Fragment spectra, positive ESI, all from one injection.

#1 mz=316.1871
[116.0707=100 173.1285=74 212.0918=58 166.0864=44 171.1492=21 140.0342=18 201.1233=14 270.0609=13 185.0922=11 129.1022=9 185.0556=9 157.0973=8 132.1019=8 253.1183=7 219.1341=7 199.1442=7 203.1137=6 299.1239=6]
Main product ions: 212.0918 C10H14NO4+, 173.1285 C8H17N2O2+, 171.1492 C9H19N2O+, 166.0864 C9H12NO2+, 140.0342 C6H6NO3+, 116.0707 C5H10NO2+. Tentatively Leu-Ser-Pro, CC(C)CC(N)C(=O)NC(CO)C(=O)N1CCCC1C(=O)O or a related isomer (C14H25N3O5, [M+H]+). Eluted at 1.6 min.

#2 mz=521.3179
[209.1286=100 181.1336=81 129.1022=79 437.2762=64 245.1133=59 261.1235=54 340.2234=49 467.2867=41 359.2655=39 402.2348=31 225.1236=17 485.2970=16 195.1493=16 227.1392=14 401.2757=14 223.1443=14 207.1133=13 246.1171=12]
Losses from the precursor: 2 H2O to 485.2970, 3 H2O to 467.2867, C6H10O5 to 359.2655. Tentative composition C23H45N4O9+. This scan alone may not settle the call. Eluted at 1.6 min.

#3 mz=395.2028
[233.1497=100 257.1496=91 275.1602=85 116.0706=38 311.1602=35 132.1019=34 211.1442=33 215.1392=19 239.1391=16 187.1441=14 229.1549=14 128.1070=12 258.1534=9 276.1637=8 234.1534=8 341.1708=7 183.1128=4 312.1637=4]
Losses from the precursor: C6H10O5 to 233.1497, C6H12O6 to 215.1392. Peaks explained: 257.1496 C12H21N2O4+, 233.1497 C10H21N2O4+. Tentative composition C16H31N2O9+. Eluted at 1.6 min.

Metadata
Species: Methylibium sp. CF468
Mass spectrometer: Q Exactive
Sample metadata: material: culture supernatant; extract: methanol-water (1:1); medium: R2A; strain: Methylibium sp. CF468; method: C18 reverse phase, positive mode, Q Exactive
Study: Populus trees 153 microbial isolates
